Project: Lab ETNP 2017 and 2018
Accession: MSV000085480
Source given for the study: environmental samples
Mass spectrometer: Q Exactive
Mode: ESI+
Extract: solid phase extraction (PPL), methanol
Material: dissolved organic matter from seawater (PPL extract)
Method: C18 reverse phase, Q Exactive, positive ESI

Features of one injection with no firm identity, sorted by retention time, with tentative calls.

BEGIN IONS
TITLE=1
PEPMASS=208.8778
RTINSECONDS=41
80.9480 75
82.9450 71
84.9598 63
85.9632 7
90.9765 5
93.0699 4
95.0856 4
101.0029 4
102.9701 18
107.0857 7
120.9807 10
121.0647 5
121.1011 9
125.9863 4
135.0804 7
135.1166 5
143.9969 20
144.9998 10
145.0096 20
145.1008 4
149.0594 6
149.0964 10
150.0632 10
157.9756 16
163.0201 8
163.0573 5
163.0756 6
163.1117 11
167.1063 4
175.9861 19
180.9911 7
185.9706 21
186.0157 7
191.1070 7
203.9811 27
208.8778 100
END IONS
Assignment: No confident match or formula.

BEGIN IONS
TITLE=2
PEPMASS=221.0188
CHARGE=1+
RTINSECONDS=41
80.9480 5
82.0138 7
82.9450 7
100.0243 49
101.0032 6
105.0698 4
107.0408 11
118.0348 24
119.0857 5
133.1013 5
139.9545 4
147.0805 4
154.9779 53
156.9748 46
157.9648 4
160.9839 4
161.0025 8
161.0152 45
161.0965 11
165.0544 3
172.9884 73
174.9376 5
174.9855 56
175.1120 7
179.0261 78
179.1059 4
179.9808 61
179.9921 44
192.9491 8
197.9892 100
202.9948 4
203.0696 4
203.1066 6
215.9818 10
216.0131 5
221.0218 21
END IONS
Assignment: Unassigned.

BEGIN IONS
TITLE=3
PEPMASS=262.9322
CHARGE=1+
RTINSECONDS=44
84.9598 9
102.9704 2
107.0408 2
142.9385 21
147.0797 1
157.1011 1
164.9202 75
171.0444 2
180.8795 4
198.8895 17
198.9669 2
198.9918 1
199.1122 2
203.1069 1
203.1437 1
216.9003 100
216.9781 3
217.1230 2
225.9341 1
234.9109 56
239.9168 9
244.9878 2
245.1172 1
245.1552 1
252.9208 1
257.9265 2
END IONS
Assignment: Reads as inorganic or metal-containing ion.

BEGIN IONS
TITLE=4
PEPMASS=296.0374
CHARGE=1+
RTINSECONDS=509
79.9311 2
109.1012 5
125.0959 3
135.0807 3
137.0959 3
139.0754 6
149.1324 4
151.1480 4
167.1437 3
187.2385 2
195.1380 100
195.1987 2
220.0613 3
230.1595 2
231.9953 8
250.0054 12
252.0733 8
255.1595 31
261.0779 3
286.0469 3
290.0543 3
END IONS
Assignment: Unassigned.

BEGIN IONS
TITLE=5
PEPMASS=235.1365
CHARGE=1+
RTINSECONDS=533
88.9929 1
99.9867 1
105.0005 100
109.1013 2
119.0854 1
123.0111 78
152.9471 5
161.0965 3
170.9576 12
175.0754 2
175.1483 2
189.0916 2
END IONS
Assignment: Candidate ion formulas, none certain: C11H23O3S+, score 0.37.

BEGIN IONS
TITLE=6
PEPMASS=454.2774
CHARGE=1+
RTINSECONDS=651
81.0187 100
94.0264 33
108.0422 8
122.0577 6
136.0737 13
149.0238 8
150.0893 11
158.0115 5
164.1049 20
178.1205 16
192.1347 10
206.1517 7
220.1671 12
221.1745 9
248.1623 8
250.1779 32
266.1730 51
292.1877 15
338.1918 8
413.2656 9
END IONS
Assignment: Tentative composition C22H41NNaO7+.
Peaks: 81.0187 CH5O4+; 94.0264 C3H5NNaO+; 108.0422 C4H7NNaO+; 122.0577 C5H9NNaO+; 136.0737 C6H11NNaO+; 149.0238 C8H5O3+; 150.0893 C7H13NNaO+; 164.1049 C8H15NNaO+; 178.1205 C9H17NNaO+; 206.1517 C11H21NNaO+; 220.1671 C12H23NNaO+; 221.1745 C11H25O4+; 248.1623 C13H23NNaO2+; 250.1779 C13H25NNaO2+; 266.1730 C13H25NNaO3+ (C9H16O4 lost); 292.1877 C15H27NNaO3+ (C7H14O4 lost)
